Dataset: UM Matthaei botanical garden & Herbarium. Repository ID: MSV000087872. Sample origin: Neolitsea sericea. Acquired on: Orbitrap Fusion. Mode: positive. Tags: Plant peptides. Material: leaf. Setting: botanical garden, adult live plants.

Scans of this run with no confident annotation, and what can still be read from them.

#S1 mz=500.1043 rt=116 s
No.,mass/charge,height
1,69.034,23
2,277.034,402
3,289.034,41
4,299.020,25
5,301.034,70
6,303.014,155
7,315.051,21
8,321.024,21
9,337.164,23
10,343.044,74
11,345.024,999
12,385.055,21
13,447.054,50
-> Likely formula C20H18O14 ([M+NH4]+, ion C20H22NO14+). Much of the strong signal is not assigned to this ion.

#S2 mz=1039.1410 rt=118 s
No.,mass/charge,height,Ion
1,123.044,125,C7H7O2+
2,139.039,194,C7H7O3+
3,163.039,167,C9H7O3+
4,177.056,72,C10H9O3+
5,201.055,74,C12H9O3+
6,205.049,172,C11H9O4+
7,217.050,126,C12H9O4+
8,229.050,127,C13H9O4+
9,247.060,125,C13H11O5+
10,265.070,102,C13H13O6+
11,277.034,999,C13H9O7+
12,289.034,95,C14H9O7+
13,303.013,366,
14,315.015,248,
15,331.010,74,
16,345.024,143,C16H9O9+
17,369.025,167,
18,393.024,140,
19,437.052,94,C22H13O10+
20,461.051,87,C24H13O10+
21,463.029,231,
22,465.045,705,C23H13O11+
23,475.031,111,
24,477.045,198,C24H13O11+
25,489.047,339,C25H13O11+
26,513.045,259,
27,519.056,112,C26H15O12+
28,531.056,516,
29,541.101,101,
30,549.064,245,
31,567.077,511,
32,571.091,97,
33,585.088,471,C27H21O15+
34,599.080,101,
35,869.089,109,
36,887.094,115,C41H27O23+
-> [M+H-H2O]+ of C49H36O27; a weak lead is O=C1OCC2OC(c3c(O)cc(O)c4c3OC(c3ccc(O)c(O)c3)C(O)C4)C3OC(=O)c4cc(O)c(O)c(O)c4-c4c(cc(O)c(O)c4O)C(=O)OC3C2OC(=O)c2cc(O)c(O)c(O)c2-c2c1cc(O)c(O)c2O or something close to it. Confidence 0.51.

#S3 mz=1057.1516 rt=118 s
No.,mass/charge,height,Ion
1,123.044,130,C7H7O2+
2,139.039,229,C7H7O3+
3,163.039,252,C9H7O3+
4,205.050,132,C11H9O4+
5,217.050,84,C12H9O4+
6,229.049,114,C13H9O4+
7,247.060,91,C13H11O5+
8,277.034,999,C13H9O7+
9,289.034,148,C14H9O7+
10,301.034,77,C15H9O7+
11,303.014,406,
12,315.014,204,
13,327.013,72,
14,331.008,113,
15,345.024,524,C16H9O9+
16,369.024,137,
17,393.025,63,
18,411.035,85,C20H11O10+
19,437.050,166,C22H13O10+
20,439.066,76,C22H15O10+
21,447.032,104,
22,449.050,84,C23H13O10+
23,461.047,70,
24,463.020,107,C12H15O19+
25,465.046,480,C23H13O11+
26,477.044,129,
27,489.044,166,
28,505.077,66,C26H17O11+
29,513.047,138,
30,531.056,244,
31,549.065,110,
32,567.077,246,
33,585.088,676,C27H21O15+
34,599.083,62,C31H19O13+
35,603.096,69,
36,887.088,64,
-> [M+H]+ of C49H36O27; a weak lead is O=C1OCC(O)C(C2OC(=O)c3cc(O)c(O)c(O)c3-c3c(O)c(O)c(O)c4c3C(=O)OC2C4c2c(O)cc(O)c3c2OC(c2ccc(O)c(O)c2)C(O)C3)OC(=O)c2cc(O)c(O)c(O)c2-c2c1cc(O)c(O)c2O or something close to it. Likely class: Tannins. Confidence 0.52.
Chance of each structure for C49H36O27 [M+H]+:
  O=C1OCC(O)C(C2OC(=O)c3cc(O)c(O)c(O)c3-c3c(O)c(O)c(O)c4c3C(=O)OC2C4c2c(O)cc(O)c3c2OC(c2ccc(O)c(O)c2)C(O)C3)OC(=O)c2cc(O)c(O)c(O)c2-c2c1cc(O)c(O)c2O (0.12)
  O=C1OCC(O)C(C2OC(=O)c3cc(O)c(O)c(O)c3-c3c(O)c(O)c(O)c4c3C(=O)OC2C4c2c(O)cc3c(c2O)CC(O)C(c2ccc(O)c(O)c2)O3)OC(=O)c2cc(O)c(O)c(O)c2-c2c1cc(O)c(O)c2O (0.06)
  none of these (0.82)

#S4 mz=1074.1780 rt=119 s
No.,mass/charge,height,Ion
1,123.044,94,C7H7O2+
2,139.039,194,C7H7O3+
3,163.039,293,C9H7O3+
4,205.049,166,C11H9O4+
5,217.050,85,C12H9O4+
6,229.050,103,C13H9O4+
7,247.061,102,C13H11O5+
8,265.071,77,C13H13O6+
9,277.034,840,C13H9O7+
10,289.034,121,C14H9O7+
11,303.013,365,
12,315.015,137,
13,331.008,131,
14,343.046,82,C17H11O8+
15,345.024,339,C16H9O9+
16,369.023,92,
17,385.056,80,C19H13O9+
18,411.034,114,C20H11O10+
19,437.050,164,C22H13O10+
20,439.066,136,C22H15O10+
21,447.033,90,
22,449.049,85,
23,463.018,101,
24,465.045,476,C23H13O11+
25,477.046,159,C24H13O11+
26,489.043,166,
27,505.076,74,C26H17O11+
28,513.046,111,
29,531.055,247,
30,541.099,69,
31,549.064,148,
32,567.077,332,
33,585.087,999,
34,603.098,187,C27H23O16+
35,887.096,166,C41H27O23+
36,905.105,120,C41H29O24+
-> Best ion formula, uncertain: C49H40NO27+. Confidence 0.83.

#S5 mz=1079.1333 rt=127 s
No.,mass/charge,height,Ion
1,337.093,130,C16H17O8+
2,337.131,108,
3,345.972,59,
4,441.432,80,
5,445.037,150,C18H14NaO12+
6,548.331,67,
7,605.307,60,
8,745.813,77,
9,765.324,61,
10,775.544,65,
11,789.044,129,C32H21O24+
12,927.067,96,
13,1079.132,999,C49H36NaO27+ precursor
-> Best ion formula, uncertain: C49H36NaO27+. Confidence 0.51.
Chance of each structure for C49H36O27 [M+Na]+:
  O=C1OCC(O)C(C2OC(=O)c3cc(O)c(O)c(O)c3-c3c(O)c(O)c(O)c4c3C(=O)OC2C4c2c(O)cc(O)c3c2OC(c2ccc(O)c(O)c2)C(O)C3)OC(=O)c2cc(O)c(O)c(O)c2-c2c1cc(O)c(O)c2O (0.22)
  none of these (0.78)

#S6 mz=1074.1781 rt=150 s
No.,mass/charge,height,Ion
1,123.045,156,C7H7O2+
2,139.039,172,C7H7O3+
3,163.039,312,C9H7O3+
4,201.055,73,C12H9O3+
5,205.049,160,C11H9O4+
6,229.049,78,C13H9O4+
7,247.060,109,C13H11O5+
8,277.034,999,C13H9O7+
9,289.033,158,
10,303.013,345,
11,315.013,134,
12,331.008,120,
13,343.045,78,C17H11O8+
14,345.024,417,C16H9O9+
15,369.024,110,
16,385.056,74,C19H13O9+
17,411.033,108,
18,437.052,181,C22H13O10+
19,439.066,138,C22H15O10+
20,447.039,75,
21,463.022,73,C12H15O19+
22,465.044,454,
23,477.043,109,
24,483.055,76,C23H15O12+
25,489.045,170,C25H13O11+
26,505.075,128,
27,513.045,99,
28,531.058,302,
29,549.066,141,
30,559.111,94,
31,567.079,316,
32,585.087,999,
33,603.096,184,
34,719.125,108,C35H27O17+
35,887.099,167,
36,905.099,103,
-> Best ion formula, uncertain: C49H40NO27+. Confidence 0.83.

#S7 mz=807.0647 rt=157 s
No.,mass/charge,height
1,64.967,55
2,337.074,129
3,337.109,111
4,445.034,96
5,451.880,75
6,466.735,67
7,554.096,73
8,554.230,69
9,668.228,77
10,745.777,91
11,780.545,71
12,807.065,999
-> Best ion formula, uncertain: C34H24NaO22+.

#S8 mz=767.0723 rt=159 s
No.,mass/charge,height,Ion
1,65.022,43,
2,274.342,60,
3,277.034,660,C13H9O7+
4,289.034,264,C14H9O7+
5,297.037,100,
6,301.035,115,C15H9O7+
7,303.014,999,
8,305.030,153,C14H9O8+
9,313.038,60,
10,315.014,78,
11,315.050,198,C16H11O7+
12,327.012,70,
13,329.028,70,
14,333.368,54,
15,343.044,459,C17H11O8+
16,345.024,762,C16H9O9+
17,355.046,94,C18H11O8+
18,357.062,74,
19,369.024,75,
20,385.058,88,
-> Best ion formula, uncertain: C34H23O21+. Confidence 0.85.

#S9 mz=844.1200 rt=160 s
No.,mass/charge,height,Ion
1,110.901,52,
2,188.006,47,
3,272.025,48,C6H10NO11+
4,277.034,224,C13H9O7+
5,289.037,80,
6,301.036,71,
7,303.014,184,
8,343.047,103,
9,345.024,999,C16H9O9+
10,345.063,76,
11,563.586,62,
12,634.334,50,
-> Best ion formula, uncertain: C36H30NO23+. Confidence 0.79.

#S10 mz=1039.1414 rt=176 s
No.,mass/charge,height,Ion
1,123.044,112,C7H7O2+
2,139.039,155,C7H7O3+
3,163.040,126,C9H7O3+
4,201.056,77,C12H9O3+
5,205.049,204,C11H9O4+
6,217.049,136,C12H9O4+
7,229.049,133,C13H9O4+
8,247.060,162,C13H11O5+
9,277.035,999,C13H9O7+
10,289.034,113,C14H9O7+
11,303.013,371,
12,315.014,319,
13,331.008,83,
14,343.046,89,
15,345.025,103,C16H9O9+
16,369.022,161,
17,385.056,70,C19H13O9+
18,393.024,127,
19,411.035,72,C20H11O10+
20,447.033,99,
21,463.029,184,
22,465.046,653,C23H13O11+
23,477.045,196,C24H13O11+
24,489.046,345,C25H13O11+
25,503.061,85,C26H15O11+
26,513.046,240,
27,531.057,595,
28,541.096,97,
29,549.064,280,
30,567.077,521,
31,585.086,414,
32,599.077,96,
33,746.708,89,
34,829.316,77,
35,878.593,86,
36,887.088,234,
-> [M+H-H2O]+ of C49H36O27; a weak lead is O=C1OCC2OC(c3c(O)cc(O)c4c3OC(c3ccc(O)c(O)c3)C(O)C4)C3OC(=O)c4cc(O)c(O)c(O)c4-c4c(cc(O)c(O)c4O)C(=O)OC3C2OC(=O)c2cc(O)c(O)c(O)c2-c2c1cc(O)c(O)c2O or something close to it. Confidence 0.51.

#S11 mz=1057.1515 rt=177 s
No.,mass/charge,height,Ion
1,123.044,135,C7H7O2+
2,139.039,235,C7H7O3+
3,163.039,373,C9H7O3+
4,205.050,174,C11H9O4+
5,217.049,74,C12H9O4+
6,229.049,93,C13H9O4+
7,247.061,115,C13H11O5+
8,277.034,999,C13H9O7+
9,289.035,160,C14H9O7+
10,303.014,457,
11,315.014,246,
12,327.013,77,
13,331.008,166,
14,343.046,86,C17H11O8+
15,345.024,447,C16H9O9+
16,369.023,145,
17,411.034,130,C20H11O10+
18,437.050,154,C22H13O10+
19,439.066,84,C22H15O10+
20,447.032,107,
21,449.049,83,C23H13O10+
22,461.050,78,C24H13O10+
23,463.018,120,
24,465.045,487,C23H13O11+
25,475.027,82,
26,477.044,131,
27,489.044,210,
28,505.074,80,
29,513.047,129,
30,519.055,97,C26H15O12+
31,531.056,317,
32,549.067,149,
33,567.076,285,
34,585.087,839,C27H21O15+
35,599.082,71,C31H19O13+
36,603.094,103,C34H19O11+
-> [M+H]+ of C49H36O27; a weak lead is O=C1OCC(O)C(C2OC(=O)c3cc(O)c(O)c(O)c3-c3c(O)c(O)c(O)c4c3C(=O)OC2C4c2c(O)cc(O)c3c2OC(c2ccc(O)c(O)c2)C(O)C3)OC(=O)c2cc(O)c(O)c(O)c2-c2c1cc(O)c(O)c2O or something close to it. Confidence 0.52.
Chance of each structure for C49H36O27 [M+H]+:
  O=C1OCC(O)C(C2OC(=O)c3cc(O)c(O)c(O)c3-c3c(O)c(O)c(O)c4c3C(=O)OC2C4c2c(O)cc(O)c3c2OC(c2ccc(O)c(O)c2)C(O)C3)OC(=O)c2cc(O)c(O)c(O)c2-c2c1cc(O)c(O)c2O (0.15)
  O=C1OCC(O)C(C2OC(=O)c3cc(O)c(O)c(O)c3-c3c(O)c(O)c(O)c4c3C(=O)OC2C4c2c(O)cc3c(c2O)CC(O)C(c2ccc(O)c(O)c2)O3)OC(=O)c2cc(O)c(O)c(O)c2-c2c1cc(O)c(O)c2O (0.06)
  none of these (0.79)

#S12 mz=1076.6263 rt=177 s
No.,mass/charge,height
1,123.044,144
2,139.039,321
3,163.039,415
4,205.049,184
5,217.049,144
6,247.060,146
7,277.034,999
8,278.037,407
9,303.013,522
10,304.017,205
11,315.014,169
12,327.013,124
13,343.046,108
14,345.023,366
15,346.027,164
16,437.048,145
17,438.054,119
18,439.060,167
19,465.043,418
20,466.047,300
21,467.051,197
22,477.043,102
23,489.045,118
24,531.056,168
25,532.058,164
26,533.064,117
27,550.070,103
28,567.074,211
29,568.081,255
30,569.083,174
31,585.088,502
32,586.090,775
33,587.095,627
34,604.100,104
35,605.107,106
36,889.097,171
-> Fragments with one fitting formula: 139.039 C7H7O3+, 123.044 C7H7O2+.

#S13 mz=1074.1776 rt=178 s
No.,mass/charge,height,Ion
1,123.044,92,C7H7O2+
2,139.039,147,C7H7O3+
3,163.039,285,C9H7O3+
4,205.050,126,C11H9O4+
5,217.049,74,C12H9O4+
6,229.050,102,C13H9O4+
7,247.060,104,C13H11O5+
8,265.071,79,C13H13O6+
9,277.034,790,C13H9O7+
10,289.034,125,C14H9O7+
11,303.014,320,
12,315.013,118,
13,331.008,132,
14,343.045,66,C17H11O8+
15,345.024,284,C16H9O9+
16,369.026,79,
17,411.032,101,
18,437.050,146,C22H13O10+
19,439.066,126,C22H15O10+
20,447.034,70,
21,449.050,85,C23H13O10+
22,461.050,76,C24H13O10+
23,463.018,102,
24,465.045,460,
25,477.043,151,
26,489.046,161,C25H13O11+
27,505.081,86,
28,513.044,104,
29,531.057,274,
30,541.097,65,
31,549.066,162,
32,567.077,312,
33,585.088,999,
34,603.098,207,C27H23O16+
35,887.093,155,C41H27O23+
36,905.102,118,C41H29O24+
-> Best ion formula, uncertain: C49H40NO27+. Confidence 0.83.

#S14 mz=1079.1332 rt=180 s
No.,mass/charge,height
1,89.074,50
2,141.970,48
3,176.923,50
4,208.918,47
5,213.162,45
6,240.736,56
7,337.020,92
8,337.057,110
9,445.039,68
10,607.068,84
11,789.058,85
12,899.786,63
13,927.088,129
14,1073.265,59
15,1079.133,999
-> Best ion formula, uncertain: C49H36NaO27+.

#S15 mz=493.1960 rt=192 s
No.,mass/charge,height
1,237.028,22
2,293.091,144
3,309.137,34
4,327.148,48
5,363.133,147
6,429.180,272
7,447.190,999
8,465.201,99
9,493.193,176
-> Precursor loses CH2O2 to 447.190, CH2O2 + H2O to 429.180.

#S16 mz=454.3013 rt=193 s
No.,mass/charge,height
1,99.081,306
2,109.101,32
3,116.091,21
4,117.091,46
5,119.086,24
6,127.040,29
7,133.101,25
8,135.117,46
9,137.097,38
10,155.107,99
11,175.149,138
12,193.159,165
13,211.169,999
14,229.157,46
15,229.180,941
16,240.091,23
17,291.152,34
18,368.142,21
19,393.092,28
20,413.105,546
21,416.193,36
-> Fragments with one fitting formula: 155.107 C9H15O2+, 99.081 C6H11O+.
